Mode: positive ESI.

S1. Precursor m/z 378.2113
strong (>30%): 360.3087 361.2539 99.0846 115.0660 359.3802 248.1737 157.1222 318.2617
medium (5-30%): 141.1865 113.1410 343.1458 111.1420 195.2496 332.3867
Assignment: Best ion formula, uncertain: C17H32NO8+. A better scan would help confirm this. Some main peaks are unassigned, so the spectrum may be mixed. Retention 17.9 min.

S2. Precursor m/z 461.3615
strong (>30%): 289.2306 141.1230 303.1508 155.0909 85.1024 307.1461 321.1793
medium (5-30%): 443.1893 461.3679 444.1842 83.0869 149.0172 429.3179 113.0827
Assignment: Composition C29H49O4+; not identified further. A better scan would help confirm this. Some main peaks are unassigned, so the spectrum may be mixed. Retention 16.4 min.

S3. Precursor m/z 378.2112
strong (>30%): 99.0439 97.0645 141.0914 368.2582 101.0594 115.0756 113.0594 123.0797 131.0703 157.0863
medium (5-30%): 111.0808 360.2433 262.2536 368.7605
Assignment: Best ion formula, uncertain: C17H32NO8+. The call may need more than this one scan. Retention 17.5 min.

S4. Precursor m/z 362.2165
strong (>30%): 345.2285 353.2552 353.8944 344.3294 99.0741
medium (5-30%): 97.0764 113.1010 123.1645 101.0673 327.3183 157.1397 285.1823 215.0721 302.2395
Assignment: Composition C17H32NO7+; not identified further. A better scan would help confirm this. Retention 16.5 min.

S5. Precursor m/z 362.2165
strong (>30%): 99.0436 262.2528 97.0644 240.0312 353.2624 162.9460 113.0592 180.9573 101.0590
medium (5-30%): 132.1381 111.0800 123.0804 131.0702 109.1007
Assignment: Composition C17H32NO7+; not identified further. A better scan would help confirm this. Retention 16.4 min.

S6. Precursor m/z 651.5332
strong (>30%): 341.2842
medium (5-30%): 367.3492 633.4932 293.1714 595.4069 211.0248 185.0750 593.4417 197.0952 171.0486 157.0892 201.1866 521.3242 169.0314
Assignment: C43H71O4+; most likely C43H72O5 as [M+H-H2O]+. No structure assigned. Class: Glycerolipids. A better scan would help confirm this. Retention 16.8 min.

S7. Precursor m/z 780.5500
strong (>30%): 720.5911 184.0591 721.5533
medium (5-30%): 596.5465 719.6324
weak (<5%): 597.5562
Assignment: Best ion formula, uncertain: C44H79NO8P+. A better scan would help confirm this. Some main peaks are unassigned, so the spectrum may be mixed. Retention 17.8 min.

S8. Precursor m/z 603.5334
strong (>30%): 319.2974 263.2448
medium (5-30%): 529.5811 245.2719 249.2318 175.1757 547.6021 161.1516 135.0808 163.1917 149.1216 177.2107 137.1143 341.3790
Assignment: Best ion formula, uncertain: C39H71O4+. Retention 17.3 min.

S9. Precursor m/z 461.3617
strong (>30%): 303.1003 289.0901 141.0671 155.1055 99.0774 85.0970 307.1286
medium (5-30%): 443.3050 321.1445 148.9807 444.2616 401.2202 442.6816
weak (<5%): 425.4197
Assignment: Best ion formula, uncertain: C29H49O4+. A better scan would help confirm this. Some main peaks are unassigned, so the spectrum may be mixed. Retention 16.8 min.

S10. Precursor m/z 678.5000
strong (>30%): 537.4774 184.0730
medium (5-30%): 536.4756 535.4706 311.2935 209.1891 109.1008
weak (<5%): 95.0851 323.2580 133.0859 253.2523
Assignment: Reads as inorganic or metal-containing ion. A better scan would help confirm this. Retention 18.1 min.

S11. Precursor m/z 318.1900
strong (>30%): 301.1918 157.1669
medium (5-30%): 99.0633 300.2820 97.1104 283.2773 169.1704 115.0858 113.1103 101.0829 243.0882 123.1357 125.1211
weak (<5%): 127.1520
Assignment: Composition C15H28NO6+; not identified further. A better scan would help confirm this. Some main peaks are unassigned, so the spectrum may be mixed. Retention 16.3 min.

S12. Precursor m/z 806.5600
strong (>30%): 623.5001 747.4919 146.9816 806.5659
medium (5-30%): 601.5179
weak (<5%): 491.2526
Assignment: Probably PC 36:3, C44H82NO8P, as [M+Na]+. Retention 19.6 min.

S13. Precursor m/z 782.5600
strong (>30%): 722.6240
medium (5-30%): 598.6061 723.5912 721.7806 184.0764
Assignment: Best ion formula, uncertain: C42H82NNaO8P+. A better scan would help confirm this. Some main peaks are unassigned, so the spectrum may be mixed. Retention 19.1 min.

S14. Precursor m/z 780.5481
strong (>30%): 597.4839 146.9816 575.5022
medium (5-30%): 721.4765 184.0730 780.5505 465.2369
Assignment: Precursor loses C3H9N to 721.4765. C42H80NNaO8P+; most likely C42H80NO8P as [M+Na]+. No structure assigned. Class: Glycerophospholipids. Retention 19.3 min.

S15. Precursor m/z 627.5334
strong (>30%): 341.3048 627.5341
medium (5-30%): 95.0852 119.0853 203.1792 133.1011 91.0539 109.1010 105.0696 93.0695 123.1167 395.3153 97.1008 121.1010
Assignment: Best ion formula, uncertain: C41H71O4+. Retention 17.0 min.

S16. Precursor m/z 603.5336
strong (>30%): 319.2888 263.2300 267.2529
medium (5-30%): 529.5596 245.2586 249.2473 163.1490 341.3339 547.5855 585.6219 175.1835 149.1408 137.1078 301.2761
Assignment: Best ion formula, uncertain: C39H71O4+. Retention 17.5 min.

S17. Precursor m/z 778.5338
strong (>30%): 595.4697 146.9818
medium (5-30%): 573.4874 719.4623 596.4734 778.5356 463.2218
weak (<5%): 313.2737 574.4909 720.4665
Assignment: Precursor loses C3H9N to 719.4623. Best ion formula, uncertain: C42H78NNaO8P+. Class: Glycerophospholipids. Retention 17.9 min.

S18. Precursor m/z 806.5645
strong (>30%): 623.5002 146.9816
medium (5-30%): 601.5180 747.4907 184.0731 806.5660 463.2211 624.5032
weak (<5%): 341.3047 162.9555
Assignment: Precursor loses C3H9N to 747.4907. Best ion formula, uncertain: C44H82NNaO8P+. Class: Glycerophospholipids. Retention 20.0 min.

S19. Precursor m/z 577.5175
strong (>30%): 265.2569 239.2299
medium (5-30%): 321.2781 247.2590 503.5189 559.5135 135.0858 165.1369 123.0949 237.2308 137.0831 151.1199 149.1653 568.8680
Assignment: Precursor loses C2H2O3 to 503.5189. Best ion formula, uncertain: C37H69O4+. Retention 16.8 min.

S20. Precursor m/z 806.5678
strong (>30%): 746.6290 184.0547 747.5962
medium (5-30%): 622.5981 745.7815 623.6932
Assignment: Best ion formula, uncertain: C46H81NO8P+. A better scan would help confirm this. Some main peaks are unassigned, so the spectrum may be mixed. Retention 17.9 min.

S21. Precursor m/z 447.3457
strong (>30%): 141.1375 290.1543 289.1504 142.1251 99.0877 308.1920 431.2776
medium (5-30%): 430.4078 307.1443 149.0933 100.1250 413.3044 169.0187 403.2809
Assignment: Best ion formula, uncertain: C28H47O4+. A better scan would help confirm this. Some main peaks are unassigned, so the spectrum may be mixed. Retention 16.8 min.

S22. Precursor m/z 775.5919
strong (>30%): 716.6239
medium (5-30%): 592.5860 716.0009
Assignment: Best ion formula, uncertain: C42H84N2O8P+. A better scan would help confirm this. Retention 19.5 min.

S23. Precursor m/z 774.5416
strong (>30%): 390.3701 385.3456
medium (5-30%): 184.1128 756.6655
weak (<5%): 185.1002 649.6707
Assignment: Composition C45H77NO7P+; not identified further. A better scan would help confirm this. Retention 19.9 min.

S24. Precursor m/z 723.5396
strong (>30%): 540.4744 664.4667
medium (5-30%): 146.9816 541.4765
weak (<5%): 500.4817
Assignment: Precursor loses C3H9N to 664.4667. Tentatively the lipid SM 34:2;O2 (C39H77N2O6P, [M+Na]+). Retention 16.4 min.

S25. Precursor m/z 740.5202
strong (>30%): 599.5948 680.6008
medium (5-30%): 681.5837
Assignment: Composition C41H75NO8P+; not identified further. A better scan would help confirm this. Some main peaks are unassigned, so the spectrum may be mixed. Retention 19.4 min.

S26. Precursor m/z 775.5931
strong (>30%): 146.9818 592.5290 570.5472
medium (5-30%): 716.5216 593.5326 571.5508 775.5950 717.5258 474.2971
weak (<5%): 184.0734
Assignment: Precursor loses C3H9N to 716.5216. Best ion formula, uncertain: C42H84N2O8P+. Class: Glycerophospholipids. A better scan would help confirm this. Retention 19.4 min.

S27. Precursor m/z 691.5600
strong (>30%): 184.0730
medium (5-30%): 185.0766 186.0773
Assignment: Reads as inorganic or metal-containing ion. A better scan would help confirm this. Retention 17.2 min.

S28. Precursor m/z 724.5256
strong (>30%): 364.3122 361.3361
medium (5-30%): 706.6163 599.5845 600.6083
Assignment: Best ion formula, uncertain: C41H75NO7P+. A better scan would help confirm this. Retention 20.4 min.

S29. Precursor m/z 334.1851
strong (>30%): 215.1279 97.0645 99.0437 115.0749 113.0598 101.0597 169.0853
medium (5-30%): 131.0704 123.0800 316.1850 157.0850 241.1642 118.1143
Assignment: Best ion formula, uncertain: C15H28NO7+. The call may need more than this one scan. Retention 16.5 min.

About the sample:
Source: Homo sapiens
Instrument: LTQ Velos ETD
Material: blood plasma
Method: LC-MS/MS lipidomics positive mode
Clinical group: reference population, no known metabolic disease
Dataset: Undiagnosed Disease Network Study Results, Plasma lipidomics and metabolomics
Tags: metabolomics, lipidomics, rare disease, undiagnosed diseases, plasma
